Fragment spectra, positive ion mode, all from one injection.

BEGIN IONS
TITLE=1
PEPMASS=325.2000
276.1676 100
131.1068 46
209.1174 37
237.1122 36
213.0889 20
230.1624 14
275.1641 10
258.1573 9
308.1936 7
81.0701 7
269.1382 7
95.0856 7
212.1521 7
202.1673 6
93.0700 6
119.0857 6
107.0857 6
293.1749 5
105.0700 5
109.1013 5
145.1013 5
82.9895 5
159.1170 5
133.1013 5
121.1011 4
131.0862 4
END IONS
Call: Ion formula probably C18H29O5+. A better scan would help confirm this. Elutes at 606 s.

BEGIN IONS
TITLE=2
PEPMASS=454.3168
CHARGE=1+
281.1901 100
253.1954 57
313.2158 50
197.1327 44 C15H17+
109.1014 43 C8H13+
171.1171 31 C13H15+
157.1015 28 C12H13+
159.1171 28 C12H15+
183.1172 27 C14H15+
143.0858 27 C11H11+
169.1014 26 C13H13+
145.1014 25
211.1483 22 C16H19+
105.0701 22 C8H9+
263.1800 22
131.0858 21 C10H11+
119.0858 21 C9H11+
76.0760 20
107.0856 20 C8H11+
225.1283 19 C16H17O+
199.1484 19 C15H19+
99.0806 18 C6H11O+
81.0702 18 C6H9+
155.0857 18 C12H11+
147.1171 17 C11H15+
185.1328 17 C14H17+
93.0701 17 C7H9+
173.1328 16 C13H17+
213.1639 16 C16H21+
133.1012 15 C10H13+
295.2057 15
195.1170 15 C15H15+
95.0857 15 C7H11+
199.1120 14 C14H15O+
209.1331 14 C16H17+
213.1281 14 C15H17O+
END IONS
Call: The ion is C25H44NO6+. Confidence 0.99. Elutes at 622 s.

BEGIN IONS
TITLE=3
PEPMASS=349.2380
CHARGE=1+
177.0912 100 C11H13O2+
299.2003 100 C20H27O2+ loss of CH6O2
109.1013 78 C8H13+
271.2057 67 C19H27O+ loss of C2H6O3
133.1013 64 C10H13+
131.0857 62 C10H11+
317.2106 61 C20H29O3+ loss of CH4O
145.1013 56
197.1327 53
243.1385 49
261.1487 48 C16H21O3+ loss of C5H12O
119.0857 48 C9H11+
95.0856 46 C7H11+
81.0701 46 C6H9+
105.0700 44 C8H9+
281.1899 44 C20H25O+ loss of CH8O3
253.1954 44 C19H25+ loss of C2H8O4
143.0858 42 C11H11+
157.1014 42 C12H13+
159.1171 38 C12H15+
107.0857 35 C8H11+
215.1434 34 C15H19O+
93.0700 33 C7H9+
123.1170 31 C9H15+
121.1013 31 C9H13+
225.1279 29
171.1172 29 C13H15+
147.1170 28 C11H15+
187.1482 28 C14H19+
161.0963 28 C11H13O+
199.1485 27 C15H19+
183.1170 27 C14H15+
91.0543 27 C7H7+
201.1276 26 C14H17O+
243.2109 25 C18H27+
169.1012 25 C13H13+
END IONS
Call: Likely formula C21H32O4 ([M+H]+, ion C21H33O4+). Confidence 0.83. Elutes at 598 s.

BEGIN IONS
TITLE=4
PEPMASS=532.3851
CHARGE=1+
89.0599 100
133.0861 71
277.2164 45 C18H29O2+ (*CCOCCOc1ccc(C(C)(C)CC(C)(C)C)cc1)
121.0650 43 C8H9O+
233.1904 33 C16H25O+ (*CCOc1ccc(C(C)(C)CC(C)(C)C)cc1)
165.0914 31 C10H13O2+
403.2335 31 C20H35O8+ (*c1ccc(OCCOCCOCCOCCOCCOCCOCCO)cc1)
515.3587 30 C28H51O8+ loss of NH3
177.1127 23
209.1177 14 C12H17O3+
147.0806 14 C10H11O+
321.2428 11
87.0443 11 C4H7O2+
532.3864 5 C28H54NO8+ precursor
315.1805 5 C16H27O6+
93.0701 5 C7H9+
149.0965 5 C10H13O+
191.1065 4 C12H15O2+
END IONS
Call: [M+NH4]+ of C28H50O8, probably CC(C)(C)CC(C)(C)c1ccc(OCCOCCOCCOCCOCCOCCOCCO)cc1. Likely class: Benzene and substituted derivatives. Confidence 0.74. Elutes at 624 s.
Chance of each structure for C28H50O8 [M+NH4]+: CC(C)(C)CC(C)(C)c1ccc(OCCOCCOCCOCCOCCOCCOCCO)cc1 (0.74); none of these (0.26)

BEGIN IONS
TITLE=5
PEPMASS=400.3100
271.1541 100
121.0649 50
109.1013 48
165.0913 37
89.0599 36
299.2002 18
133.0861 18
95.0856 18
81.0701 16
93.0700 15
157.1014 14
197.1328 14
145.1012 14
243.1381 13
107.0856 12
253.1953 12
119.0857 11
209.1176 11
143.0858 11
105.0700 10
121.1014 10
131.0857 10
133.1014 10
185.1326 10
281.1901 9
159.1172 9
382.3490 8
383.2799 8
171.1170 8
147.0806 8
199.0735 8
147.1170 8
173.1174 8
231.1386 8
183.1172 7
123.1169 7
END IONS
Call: Fragments with one fitting formula: 173.1174 C9H17O3+, 171.1170 C13H15+, 159.1172 C12H15+, 157.1014 C12H13+, 147.1170 C11H15+, 143.0858 C11H11+, 133.1014 C10H13+, 133.0861 C6H13O3+, 131.0857 C10H11+, 123.1169 C9H15+, 121.1014 C9H13+, 121.0649 C8H9O+, 119.0857 C9H11+, 109.1013 C8H13+, 107.0856 C8H11+, 105.0700 C8H9+, 95.0856 C7H11+, 93.0700 C7H9+, 89.0599 C4H9O2+, 81.0701 C6H9+. No confident formula. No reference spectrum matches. Elutes at 626 s.

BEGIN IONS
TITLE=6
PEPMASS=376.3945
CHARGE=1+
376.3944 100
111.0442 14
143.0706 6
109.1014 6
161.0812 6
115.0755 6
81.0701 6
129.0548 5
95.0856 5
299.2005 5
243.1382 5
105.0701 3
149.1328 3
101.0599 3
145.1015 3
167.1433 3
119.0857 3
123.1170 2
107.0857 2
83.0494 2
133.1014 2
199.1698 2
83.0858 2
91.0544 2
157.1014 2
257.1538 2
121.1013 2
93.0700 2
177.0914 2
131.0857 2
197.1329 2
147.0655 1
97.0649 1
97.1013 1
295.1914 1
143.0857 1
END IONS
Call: The ion is C26H50N+. A better scan would help confirm this. Elutes at 636 s.

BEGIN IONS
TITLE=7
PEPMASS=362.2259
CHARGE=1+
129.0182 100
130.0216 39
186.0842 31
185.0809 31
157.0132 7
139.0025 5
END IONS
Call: [M+H]+ of C18H32O7, probably Tributyl citrate, CCCCOC(=O)CC(O)(CC(=O)OCCCC)C(=O)OCCCC. The selected precursor is its M+1 isotope peak. Confidence 0.72. Elutes at 631 s.

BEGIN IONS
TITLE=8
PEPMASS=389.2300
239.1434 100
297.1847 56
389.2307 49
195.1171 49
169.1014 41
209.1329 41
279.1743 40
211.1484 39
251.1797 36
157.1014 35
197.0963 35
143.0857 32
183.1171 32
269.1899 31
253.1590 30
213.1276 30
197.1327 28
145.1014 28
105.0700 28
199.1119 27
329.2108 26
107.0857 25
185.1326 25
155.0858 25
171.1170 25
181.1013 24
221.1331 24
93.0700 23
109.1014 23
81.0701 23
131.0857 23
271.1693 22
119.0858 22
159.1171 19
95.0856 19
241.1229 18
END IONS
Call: Fragments with one fitting formula: 171.1170 C13H15+, 169.1014 C13H13+, 159.1171 C12H15+, 157.1014 C12H13+, 155.0858 C12H11+, 143.0857 C11H11+, 131.0857 C10H11+, 119.0858 C9H11+, 109.1014 C8H13+, 107.0857 C8H11+, 105.0700 C8H9+, 95.0856 C7H11+, 93.0700 C7H9+, 81.0701 C6H9+. No confident formula. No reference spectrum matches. Elutes at 615 s.

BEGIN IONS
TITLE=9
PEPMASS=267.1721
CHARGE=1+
98.9843 100 H4O4P+
211.1490 20
183.1171 19
169.1014 18
197.1328 14
159.1171 13 C12H15+
119.0857 13 C9H11+
95.0857 12 C7H11+
157.1015 12
145.1014 11
235.1708 11
133.1013 11 C10H13+
171.1172 10
81.0702 10 C6H9+
107.0857 10 C8H11+
121.1014 9 C9H13+
109.1014 9 C8H13+
147.1172 9 C11H15+
217.1594 9
225.1642 8
105.0701 8 C8H9+
155.0468 7 C4H12O4P+
143.0859 7
207.1388 7
93.0700 7 C7H9+
185.1328 7
137.0599 7
155.0857 7
239.1801 7
175.1487 7
173.1329 6
131.0858 6 C10H11+
135.1171 6 C10H15+
209.1334 6
189.1648 6
99.0807 5 C6H11O+
END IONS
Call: Likely formula C12H27O4P ([M+H]+, ion C12H28O4P+). Likely class: Organic phosphoric acids and derivatives. A better scan would help confirm this. Confidence 0.92. Elutes at 615 s.
Chance of each structure for C12H27O4P [M+H]+: Tributyl phosphate, CCCCOP(=O)(OCCCC)OCCCC (0.30); Triisobutyl phosphate, CC(C)COP(=O)(OCC(C)C)OCC(C)C (0.03); tritert-butyl phosphate, CC(C)(C)OP(=O)(OC(C)(C)C)OC(C)(C)C (0.03); none of these (0.64)

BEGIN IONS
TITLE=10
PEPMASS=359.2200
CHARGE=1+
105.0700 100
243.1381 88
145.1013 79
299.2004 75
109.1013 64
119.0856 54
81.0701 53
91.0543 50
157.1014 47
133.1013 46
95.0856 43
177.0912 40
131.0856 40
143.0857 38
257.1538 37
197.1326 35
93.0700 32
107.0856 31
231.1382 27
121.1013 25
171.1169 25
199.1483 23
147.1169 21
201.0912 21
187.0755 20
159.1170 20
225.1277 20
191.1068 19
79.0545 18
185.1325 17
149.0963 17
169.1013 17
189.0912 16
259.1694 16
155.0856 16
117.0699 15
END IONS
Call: Fragments with one fitting formula: 171.1169 C13H15+, 169.1013 C13H13+, 159.1170 C12H15+, 157.1014 C12H13+, 155.0856 C12H11+, 149.0963 C10H13O+, 147.1169 C11H15+, 143.0857 C11H11+, 133.1013 C10H13+, 131.0856 C10H11+, 121.1013 C9H13+, 119.0856 C9H11+, 117.0699 C9H9+, 109.1013 C8H13+, 107.0856 C8H11+, 105.0700 C8H9+, 95.0856 C7H11+, 93.0700 C7H9+, 91.0543 C7H7+, 81.0701 C6H9+, 79.0545 C6H7+. Ranked ion formulas (unconfirmed): C20H32NaO4+ (93% of fragment height). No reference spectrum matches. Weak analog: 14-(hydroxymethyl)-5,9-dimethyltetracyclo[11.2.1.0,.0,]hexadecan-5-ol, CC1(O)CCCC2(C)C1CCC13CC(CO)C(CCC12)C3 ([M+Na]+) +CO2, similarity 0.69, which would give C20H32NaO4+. Elutes at 632 s.

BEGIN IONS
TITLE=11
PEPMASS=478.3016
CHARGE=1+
259.1541 100 C13H23O5+
443.2646 96 C23H39O8+ loss of H2O + NH3
125.0963 74 C8H13O+
203.1279 53 C10H19O4+
227.1280 46 C12H19O4+
97.1013 41 C7H13+
189.1124 28 C9H17O4+
107.0857 22 C8H11+
135.0806 19 C9H11O+
153.0912 16 C9H13O2+
83.0858 11 C6H11+
171.1020 10 C9H15O3+
109.1013 7 C8H13+
93.0701 7 C7H9+
81.0701 6 C6H9+
157.1224 6 C9H17O2+
111.0806 5 C7H11O+
79.0545 5 C6H7+
121.1014 4 C9H13+
429.2504 4 C22H37O8+ loss of CH7NO
END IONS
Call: Ion formula probably C23H44NO9+. Elutes at 604 s.

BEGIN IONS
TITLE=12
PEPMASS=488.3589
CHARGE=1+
89.0599 100
133.0862 77
359.2072 73 C18H31O7+ (*c1ccc(OCCOCCOCCOCCOCCOCCO)cc1)
121.0650 60 C8H9O+
165.0914 51 C10H13O2+
277.2165 46
471.3327 39 C26H47O7+ loss of NH3
233.1905 31 C16H25O+ (*CCOc1ccc(C(C)(C)CC(C)(C)C)cc1)
177.1127 23
209.1176 18 C12H17O3+
147.0807 15 C10H11O+
87.0443 8 C4H7O2+
93.0701 7 C7H9+
271.1542 6 C14H23O5+
321.2425 6
149.0963 4 C10H13O+
END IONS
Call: [M+NH4]+ of C26H46O7, probably CC(C)(C)CC(C)(C)c1ccc(OCCOCCOCCOCCOCCOCCO)cc1. Likely class: Benzene and substituted derivatives. Confidence 0.78. Elutes at 625 s.
Chance of each structure for C26H46O7 [M+NH4]+: CC(C)(C)CC(C)(C)c1ccc(OCCOCCOCCOCCOCCOCCO)cc1 (0.78); none of these (0.22)

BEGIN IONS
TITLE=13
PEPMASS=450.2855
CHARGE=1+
281.1900 100
253.1953 55 C19H25+
197.1326 47 C15H17+
199.1119 45 C14H15O+
183.1171 38 C14H15+
341.2116 31 C22H29O3+
109.1013 29 C8H13+
185.1326 29 C14H17+
169.1014 29 C13H13+
225.1278 28 C16H17O+
263.1795 27
109.0649 21 C7H9O+
213.1276 21 C15H17O+
171.1170 20 C13H15+
81.0701 19 C6H9+
155.0857 18 C12H11+
211.1121 17 C15H15O+
221.1329 16 C17H17+
239.1434 16 C17H19O+
184.1249 16 C14H16+•
197.0963 15 C14H13O+
211.1481 15 C16H19+
131.0857 14 C10H11+
207.1172 13 C16H15+
143.0857 13 C11H11+
195.1170 13 C15H15+
157.1014 13 C12H13+
181.1014 11 C14H13+
83.0494 11 C5H7O+
185.0966 11 C13H13O+
173.0964 9 C12H13O+
159.1171 9 C12H15+
145.1013 8
173.1327 8 C13H17+
95.0856 8 C7H11+
182.1092 8
END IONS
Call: Likely formula C25H36O6 ([M+NH4]+, ion C25H40NO6+). Confidence 0.99. Elutes at 612 s.

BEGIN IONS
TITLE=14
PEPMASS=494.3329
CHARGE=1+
413.2540 100 C22H37O7+ loss of C2H11NO2
109.1013 28 C8H13+
125.0962 24 C8H13O+
203.1279 18 C10H19O4+
97.1013 12 C7H13+
173.1175 8 C9H17O3+
107.0857 7 C8H11+
135.0806 7 C9H11O+
153.0912 6 C9H13O2+
END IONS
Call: Likely formula C24H44O9 ([M+NH4]+, ion C24H48NO9+). Confidence 0.87. Elutes at 610 s.

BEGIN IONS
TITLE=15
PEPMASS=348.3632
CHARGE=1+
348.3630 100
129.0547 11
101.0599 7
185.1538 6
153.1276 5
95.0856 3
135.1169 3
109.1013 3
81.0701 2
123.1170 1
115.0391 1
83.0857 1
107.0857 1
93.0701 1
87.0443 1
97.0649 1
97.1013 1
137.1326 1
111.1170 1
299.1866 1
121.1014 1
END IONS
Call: Fragments with one fitting formula: 137.1326 C10H17+, 135.1169 C10H15+, 129.0547 C6H9O3+, 123.1170 C9H15+, 115.0391 C5H7O3+, 111.1170 C8H15+, 109.1013 C8H13+, 107.0857 C8H11+, 101.0599 C5H9O2+, 97.1013 C7H13+, 97.0649 C6H9O+, 95.0856 C7H11+, 93.0701 C7H9+, 87.0443 C4H7O2+, 83.0857 C6H11+, 81.0701 C6H9+. No confident formula. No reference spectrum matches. Elutes at 616 s.

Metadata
Source given for the study: environmental samples
Instrument: Q Exactive
Material: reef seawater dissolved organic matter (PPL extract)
Extract: solid-phase extraction (PPL)
Setting: coral reef, Moorea
Title: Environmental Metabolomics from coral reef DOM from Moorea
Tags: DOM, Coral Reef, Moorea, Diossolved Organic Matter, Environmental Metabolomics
